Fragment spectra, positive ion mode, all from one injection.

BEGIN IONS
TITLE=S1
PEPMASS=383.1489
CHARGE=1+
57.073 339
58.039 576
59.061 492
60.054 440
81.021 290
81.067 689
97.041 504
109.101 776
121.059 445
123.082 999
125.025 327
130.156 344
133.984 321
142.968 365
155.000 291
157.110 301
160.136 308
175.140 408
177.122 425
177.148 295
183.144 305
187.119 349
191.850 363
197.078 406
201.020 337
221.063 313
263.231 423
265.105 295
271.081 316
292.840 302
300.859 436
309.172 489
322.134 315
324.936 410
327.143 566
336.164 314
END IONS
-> Low-mass fragments fit 109.101 C8H13+, 59.061 C2H7N2+. Elutes at 28.3 min.

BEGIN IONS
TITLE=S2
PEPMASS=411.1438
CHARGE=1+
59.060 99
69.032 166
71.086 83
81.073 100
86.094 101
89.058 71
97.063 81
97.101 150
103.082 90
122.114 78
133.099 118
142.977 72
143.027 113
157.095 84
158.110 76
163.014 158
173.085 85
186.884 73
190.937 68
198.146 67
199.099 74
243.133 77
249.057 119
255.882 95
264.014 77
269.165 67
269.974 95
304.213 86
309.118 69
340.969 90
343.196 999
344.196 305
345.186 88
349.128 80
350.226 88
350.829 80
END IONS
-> Low-mass fragments fit 97.101 C7H13+, 71.086 C5H11+, 59.060 C2H7N2+. Elutes at 28.4 min.

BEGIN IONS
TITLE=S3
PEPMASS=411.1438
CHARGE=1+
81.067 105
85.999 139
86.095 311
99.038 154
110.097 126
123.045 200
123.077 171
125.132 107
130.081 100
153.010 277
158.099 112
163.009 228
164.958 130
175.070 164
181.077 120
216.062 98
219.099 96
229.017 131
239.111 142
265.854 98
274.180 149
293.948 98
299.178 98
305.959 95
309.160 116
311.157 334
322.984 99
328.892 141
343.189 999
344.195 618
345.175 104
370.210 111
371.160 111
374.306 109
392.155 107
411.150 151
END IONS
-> Low-mass fragments fit 125.132 C9H17+, 123.045 C7H7O2+. Elutes at 28.5 min.

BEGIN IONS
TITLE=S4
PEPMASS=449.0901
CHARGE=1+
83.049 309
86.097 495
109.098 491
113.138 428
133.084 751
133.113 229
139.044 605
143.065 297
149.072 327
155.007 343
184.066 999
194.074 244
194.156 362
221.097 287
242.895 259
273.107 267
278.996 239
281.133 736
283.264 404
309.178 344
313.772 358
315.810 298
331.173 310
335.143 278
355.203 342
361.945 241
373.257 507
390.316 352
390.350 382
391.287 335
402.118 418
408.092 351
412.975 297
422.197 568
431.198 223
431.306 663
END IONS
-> Low-mass fragments fit 86.097 C5H12N+, 83.049 C5H7O+. Often a marker: 86.097 (leucine or isoleucine immonium); isomers are possible. Elutes at 28.5 min.

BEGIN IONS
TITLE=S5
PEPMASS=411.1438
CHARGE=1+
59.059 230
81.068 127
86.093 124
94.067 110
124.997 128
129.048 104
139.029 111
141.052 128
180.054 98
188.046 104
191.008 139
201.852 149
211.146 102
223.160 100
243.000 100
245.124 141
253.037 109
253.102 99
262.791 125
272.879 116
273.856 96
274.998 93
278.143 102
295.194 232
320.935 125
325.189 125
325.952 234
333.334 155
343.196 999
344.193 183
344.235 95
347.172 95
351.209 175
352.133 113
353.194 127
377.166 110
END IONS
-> Low-mass fragments fit 59.059 C2H7N2+. Elutes at 28.5 min.

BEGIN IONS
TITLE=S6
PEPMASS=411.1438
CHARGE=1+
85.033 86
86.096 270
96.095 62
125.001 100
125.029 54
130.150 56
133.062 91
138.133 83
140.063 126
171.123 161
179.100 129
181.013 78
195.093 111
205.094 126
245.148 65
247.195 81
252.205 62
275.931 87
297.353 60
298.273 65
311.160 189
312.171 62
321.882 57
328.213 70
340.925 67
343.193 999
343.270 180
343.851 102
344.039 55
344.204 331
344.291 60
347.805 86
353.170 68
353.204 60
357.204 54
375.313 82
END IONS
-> Low-mass fragments fit 171.123 C7H15N4O+, 86.096 C5H12N+. Often a marker: 86.096 (leucine or isoleucine immonium); isomers are possible. Elutes at 28.6 min.

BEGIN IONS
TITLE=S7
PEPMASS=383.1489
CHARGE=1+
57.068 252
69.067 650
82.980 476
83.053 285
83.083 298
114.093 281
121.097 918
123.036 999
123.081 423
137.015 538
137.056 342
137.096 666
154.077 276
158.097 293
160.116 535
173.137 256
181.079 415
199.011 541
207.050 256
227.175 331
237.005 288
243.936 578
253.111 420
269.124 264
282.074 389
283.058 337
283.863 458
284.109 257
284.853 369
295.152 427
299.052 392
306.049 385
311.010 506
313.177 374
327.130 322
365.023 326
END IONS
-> Ion formula probably C22H23O6+. Much of the strong signal is not assigned to this ion. Elutes at 28.6 min.

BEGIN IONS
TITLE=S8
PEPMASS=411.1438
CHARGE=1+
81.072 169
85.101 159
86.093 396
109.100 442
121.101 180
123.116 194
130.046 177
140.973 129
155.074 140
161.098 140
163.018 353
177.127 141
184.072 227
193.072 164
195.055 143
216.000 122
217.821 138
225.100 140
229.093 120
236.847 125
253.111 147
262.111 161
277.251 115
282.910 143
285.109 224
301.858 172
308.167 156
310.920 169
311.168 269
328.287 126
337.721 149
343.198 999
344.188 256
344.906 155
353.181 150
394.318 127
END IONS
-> Low-mass fragments fit 123.116 C9H15+, 121.101 C9H13+, 109.100 C8H13+, 85.101 C6H13+. Elutes at 28.7 min.

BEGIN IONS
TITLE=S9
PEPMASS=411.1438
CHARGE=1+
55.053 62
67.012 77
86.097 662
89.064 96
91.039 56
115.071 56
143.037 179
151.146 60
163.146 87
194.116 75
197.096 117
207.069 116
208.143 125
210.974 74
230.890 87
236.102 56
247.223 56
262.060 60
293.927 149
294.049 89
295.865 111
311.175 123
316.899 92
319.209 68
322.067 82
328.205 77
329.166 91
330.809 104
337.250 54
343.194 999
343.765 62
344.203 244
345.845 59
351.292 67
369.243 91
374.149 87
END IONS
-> Low-mass fragments fit 91.039 C3H7O3+, 86.097 C5H12N+, 55.053 C4H7+. Often a marker: 86.097 (leucine or isoleucine immonium); isomers are possible. Elutes at 28.7 min.

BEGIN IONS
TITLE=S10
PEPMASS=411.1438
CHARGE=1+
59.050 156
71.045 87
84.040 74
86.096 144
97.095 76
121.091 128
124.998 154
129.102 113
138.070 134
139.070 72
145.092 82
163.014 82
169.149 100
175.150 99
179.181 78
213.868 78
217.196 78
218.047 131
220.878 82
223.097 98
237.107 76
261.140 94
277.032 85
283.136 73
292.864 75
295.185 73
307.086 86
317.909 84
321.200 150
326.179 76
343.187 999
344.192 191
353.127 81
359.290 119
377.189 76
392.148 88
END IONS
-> Low-mass fragments fit 129.102 C6H13N2O+, 86.096 C5H12N+, 59.050 C3H7O+. Elutes at 28.8 min.

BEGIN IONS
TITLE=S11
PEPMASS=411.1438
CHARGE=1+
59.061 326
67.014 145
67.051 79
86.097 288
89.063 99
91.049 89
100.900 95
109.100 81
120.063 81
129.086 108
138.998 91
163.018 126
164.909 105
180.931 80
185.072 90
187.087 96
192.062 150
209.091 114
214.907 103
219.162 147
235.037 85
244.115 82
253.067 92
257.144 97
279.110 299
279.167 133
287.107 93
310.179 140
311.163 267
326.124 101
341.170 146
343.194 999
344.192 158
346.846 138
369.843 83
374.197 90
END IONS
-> Low-mass fragments fit 109.100 C8H13+, 59.061 C2H7N2+. Elutes at 28.9 min.

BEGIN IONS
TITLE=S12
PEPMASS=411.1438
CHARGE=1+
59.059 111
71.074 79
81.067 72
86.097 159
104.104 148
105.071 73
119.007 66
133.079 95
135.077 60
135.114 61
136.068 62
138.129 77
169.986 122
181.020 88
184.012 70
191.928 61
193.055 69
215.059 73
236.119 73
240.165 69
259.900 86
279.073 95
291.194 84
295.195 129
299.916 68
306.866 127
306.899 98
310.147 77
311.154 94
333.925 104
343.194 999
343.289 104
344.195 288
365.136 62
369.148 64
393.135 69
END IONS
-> Low-mass fragments fit 86.097 C5H12N+, 59.059 C2H7N2+. Often a marker: 86.097 (leucine or isoleucine immonium); isomers are possible. Elutes at 28.9 min.

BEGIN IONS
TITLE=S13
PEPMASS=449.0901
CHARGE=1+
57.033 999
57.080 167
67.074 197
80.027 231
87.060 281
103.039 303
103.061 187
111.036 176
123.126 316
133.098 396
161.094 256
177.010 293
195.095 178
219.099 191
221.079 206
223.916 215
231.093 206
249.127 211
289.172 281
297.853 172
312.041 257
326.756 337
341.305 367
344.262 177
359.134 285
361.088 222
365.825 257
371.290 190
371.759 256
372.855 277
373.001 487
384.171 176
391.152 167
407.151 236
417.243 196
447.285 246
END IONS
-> Low-mass fragments fit 103.039 C4H7O3+, 57.033 C3H5O+. Elutes at 29.2 min.

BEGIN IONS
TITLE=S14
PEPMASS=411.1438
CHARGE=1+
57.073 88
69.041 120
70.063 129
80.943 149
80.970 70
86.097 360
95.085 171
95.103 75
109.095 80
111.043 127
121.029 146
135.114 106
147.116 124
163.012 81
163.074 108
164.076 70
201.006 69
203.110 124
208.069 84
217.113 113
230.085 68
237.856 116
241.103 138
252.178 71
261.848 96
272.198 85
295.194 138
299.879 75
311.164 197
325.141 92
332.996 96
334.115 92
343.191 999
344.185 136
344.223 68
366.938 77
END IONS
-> Low-mass fragments fit 147.116 C11H15+, 95.085 C7H11+, 86.097 C5H12N+. Often a marker: 86.097 (leucine or isoleucine immonium); isomers are possible. Elutes at 29.3 min.

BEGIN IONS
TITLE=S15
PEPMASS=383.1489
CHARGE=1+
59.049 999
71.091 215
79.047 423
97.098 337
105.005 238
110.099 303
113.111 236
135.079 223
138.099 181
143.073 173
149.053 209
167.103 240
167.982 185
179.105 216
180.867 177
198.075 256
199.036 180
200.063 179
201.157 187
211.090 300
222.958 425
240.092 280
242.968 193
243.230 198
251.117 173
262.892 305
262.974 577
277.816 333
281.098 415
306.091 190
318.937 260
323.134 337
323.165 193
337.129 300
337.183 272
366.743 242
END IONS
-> Ion formula probably C22H23O6+. Much of the strong signal is not assigned to this ion. Elutes at 29.3 min.

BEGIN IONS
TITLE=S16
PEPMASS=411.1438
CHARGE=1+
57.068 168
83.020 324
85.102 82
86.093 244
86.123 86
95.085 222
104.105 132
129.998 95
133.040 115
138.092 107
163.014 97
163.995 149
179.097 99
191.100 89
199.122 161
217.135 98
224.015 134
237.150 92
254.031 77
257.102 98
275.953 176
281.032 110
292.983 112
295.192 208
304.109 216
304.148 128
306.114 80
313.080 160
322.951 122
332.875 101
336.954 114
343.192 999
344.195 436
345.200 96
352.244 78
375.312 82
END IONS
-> Low-mass fragments fit 138.092 C8H12NO+, 95.085 C7H11+, 85.102 C6H13+. Elutes at 29.4 min.

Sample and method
Organism: Homo sapiens
Acquired on: 6520 Quadrupole Time-of-Flight LC/MS
Preparation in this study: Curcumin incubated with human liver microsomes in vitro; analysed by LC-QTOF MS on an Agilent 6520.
Study design: In vitro metabolism of curcumin by human liver microsomes, analysed by LC-MS to detect curcumin metabolites.
This injection: material: human liver microsomes; treatment: curcumin; setting: in vitro incubation
Dataset: curcumin metabolite by human liver microsomes in vitro
Keywords: curcumin, metabolite
